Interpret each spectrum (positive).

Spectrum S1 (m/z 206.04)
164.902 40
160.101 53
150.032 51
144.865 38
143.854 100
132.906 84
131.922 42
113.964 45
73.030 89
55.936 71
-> Likely inorganic or metal-containing ion. This scan alone may not settle the call. Retention 19.7 min.

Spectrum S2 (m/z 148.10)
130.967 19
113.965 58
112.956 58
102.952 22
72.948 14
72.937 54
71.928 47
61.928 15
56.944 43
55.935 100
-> Likely inorganic or metal-containing ion. Retention 19.7 min.

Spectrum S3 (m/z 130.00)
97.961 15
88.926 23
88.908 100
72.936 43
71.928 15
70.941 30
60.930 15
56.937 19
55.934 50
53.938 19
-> Likely inorganic or metal-containing ion. Retention 19.7 min.

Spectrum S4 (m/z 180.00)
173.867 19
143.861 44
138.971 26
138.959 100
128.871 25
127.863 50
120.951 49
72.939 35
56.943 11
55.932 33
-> Likely inorganic or metal-containing ion. Retention 19.7 min.

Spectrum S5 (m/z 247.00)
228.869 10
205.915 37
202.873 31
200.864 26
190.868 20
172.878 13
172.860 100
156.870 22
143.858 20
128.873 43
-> Likely inorganic or metal-containing ion. This scan alone may not settle the call. Retention 19.6 min.

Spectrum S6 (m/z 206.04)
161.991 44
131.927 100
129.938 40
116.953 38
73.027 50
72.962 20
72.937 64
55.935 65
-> Likely inorganic or metal-containing ion. This scan alone may not settle the call. Retention 19.7 min.

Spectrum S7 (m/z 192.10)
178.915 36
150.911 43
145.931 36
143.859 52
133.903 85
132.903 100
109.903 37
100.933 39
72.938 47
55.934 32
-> Likely inorganic or metal-containing ion. Retention 19.7 min.

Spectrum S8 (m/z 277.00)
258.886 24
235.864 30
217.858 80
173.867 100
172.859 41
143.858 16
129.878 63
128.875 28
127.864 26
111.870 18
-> Likely inorganic or metal-containing ion. Retention 19.7 min.

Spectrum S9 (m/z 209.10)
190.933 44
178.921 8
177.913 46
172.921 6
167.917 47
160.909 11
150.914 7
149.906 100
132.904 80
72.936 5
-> Likely inorganic or metal-containing ion. Retention 19.6 min.

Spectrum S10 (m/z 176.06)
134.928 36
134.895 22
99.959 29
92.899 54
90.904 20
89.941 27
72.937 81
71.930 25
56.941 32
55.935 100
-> Likely inorganic or metal-containing ion. Retention 19.6 min.

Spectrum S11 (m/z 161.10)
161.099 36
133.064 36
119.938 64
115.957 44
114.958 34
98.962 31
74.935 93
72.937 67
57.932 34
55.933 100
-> Likely inorganic or metal-containing ion. Retention 19.7 min.

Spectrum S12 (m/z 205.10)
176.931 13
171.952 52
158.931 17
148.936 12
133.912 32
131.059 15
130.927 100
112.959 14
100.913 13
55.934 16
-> Likely inorganic or metal-containing ion. Retention 19.7 min.

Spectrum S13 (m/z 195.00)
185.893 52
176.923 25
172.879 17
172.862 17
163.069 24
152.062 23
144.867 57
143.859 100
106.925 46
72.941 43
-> Likely inorganic or metal-containing ion. Retention 19.7 min.

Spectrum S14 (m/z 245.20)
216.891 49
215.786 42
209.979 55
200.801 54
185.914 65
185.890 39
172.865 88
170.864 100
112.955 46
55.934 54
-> Likely inorganic or metal-containing ion. This scan alone may not settle the call. Retention 19.6 min.

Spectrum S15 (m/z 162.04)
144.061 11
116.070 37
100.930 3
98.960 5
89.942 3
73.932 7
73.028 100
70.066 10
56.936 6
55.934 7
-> By mass alone: 73.028 C3H5O2+. Retention 19.7 min.

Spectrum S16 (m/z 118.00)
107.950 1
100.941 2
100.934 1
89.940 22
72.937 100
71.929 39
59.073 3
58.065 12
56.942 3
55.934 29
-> Likely inorganic or metal-containing ion. Retention 19.7 min.

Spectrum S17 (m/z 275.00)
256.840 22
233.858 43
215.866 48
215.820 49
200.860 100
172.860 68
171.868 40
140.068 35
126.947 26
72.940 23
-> Likely inorganic or metal-containing ion. This scan alone may not settle the call. Retention 19.6 min.

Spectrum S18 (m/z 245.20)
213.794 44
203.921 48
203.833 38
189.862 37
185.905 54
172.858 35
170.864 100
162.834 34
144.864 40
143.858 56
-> Likely inorganic or metal-containing ion. This scan alone may not settle the call. Retention 19.7 min.

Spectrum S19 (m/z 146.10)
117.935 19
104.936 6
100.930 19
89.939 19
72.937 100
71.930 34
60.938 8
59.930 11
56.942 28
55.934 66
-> Likely inorganic or metal-containing ion. Retention 19.7 min.

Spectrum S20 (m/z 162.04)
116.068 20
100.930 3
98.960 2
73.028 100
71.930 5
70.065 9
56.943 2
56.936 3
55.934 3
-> By mass alone: 73.028 C3H5O2+. Retention 19.6 min.

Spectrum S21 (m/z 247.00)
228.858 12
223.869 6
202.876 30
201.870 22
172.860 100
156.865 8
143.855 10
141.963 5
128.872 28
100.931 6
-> Likely inorganic or metal-containing ion. Retention 19.7 min.

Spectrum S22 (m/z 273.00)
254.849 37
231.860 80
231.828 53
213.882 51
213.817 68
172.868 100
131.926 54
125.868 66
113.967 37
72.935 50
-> Likely inorganic or metal-containing ion. This scan alone may not settle the call. Retention 19.7 min.

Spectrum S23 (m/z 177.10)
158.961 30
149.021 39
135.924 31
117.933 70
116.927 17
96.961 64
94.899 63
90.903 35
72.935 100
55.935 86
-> Likely inorganic or metal-containing ion. This scan alone may not settle the call. Retention 19.7 min.

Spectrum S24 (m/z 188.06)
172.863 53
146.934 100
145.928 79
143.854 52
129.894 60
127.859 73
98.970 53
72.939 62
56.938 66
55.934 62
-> Likely inorganic or metal-containing ion. This scan alone may not settle the call. Retention 19.7 min.

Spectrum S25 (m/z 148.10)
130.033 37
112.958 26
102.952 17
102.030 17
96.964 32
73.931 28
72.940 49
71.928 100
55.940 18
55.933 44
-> Likely inorganic or metal-containing ion. This scan alone may not settle the call. Retention 19.7 min.

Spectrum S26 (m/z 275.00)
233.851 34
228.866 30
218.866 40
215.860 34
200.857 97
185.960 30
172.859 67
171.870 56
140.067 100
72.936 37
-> Likely inorganic or metal-containing ion. The spectrum may be mixed. Retention 19.7 min.

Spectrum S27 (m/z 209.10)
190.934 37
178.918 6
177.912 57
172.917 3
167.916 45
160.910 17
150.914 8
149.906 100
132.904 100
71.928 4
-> Likely inorganic or metal-containing ion. Retention 19.7 min.

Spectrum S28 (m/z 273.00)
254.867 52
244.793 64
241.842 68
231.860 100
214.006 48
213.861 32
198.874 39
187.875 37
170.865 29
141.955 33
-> Likely inorganic or metal-containing ion. This scan alone may not settle the call. Retention 19.6 min.

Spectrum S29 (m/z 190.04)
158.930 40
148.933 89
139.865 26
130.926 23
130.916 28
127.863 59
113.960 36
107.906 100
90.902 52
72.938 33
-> Likely inorganic or metal-containing ion. Retention 19.7 min.

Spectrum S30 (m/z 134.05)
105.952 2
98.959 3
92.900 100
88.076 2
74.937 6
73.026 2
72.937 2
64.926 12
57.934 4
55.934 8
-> Likely inorganic or metal-containing ion. Retention 19.7 min.

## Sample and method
Source: Mus musculus
Acquired on: ABI Sciex 5600 TripleTOF
Study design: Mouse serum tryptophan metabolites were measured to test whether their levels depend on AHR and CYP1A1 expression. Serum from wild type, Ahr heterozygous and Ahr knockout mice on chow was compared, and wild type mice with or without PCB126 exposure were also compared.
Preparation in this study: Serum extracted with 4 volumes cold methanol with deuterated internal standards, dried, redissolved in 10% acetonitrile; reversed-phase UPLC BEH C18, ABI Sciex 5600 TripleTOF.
Material: serum
Genotype: Ahr knockout (Ahr-/-)
Treatment: none (chow diet)
This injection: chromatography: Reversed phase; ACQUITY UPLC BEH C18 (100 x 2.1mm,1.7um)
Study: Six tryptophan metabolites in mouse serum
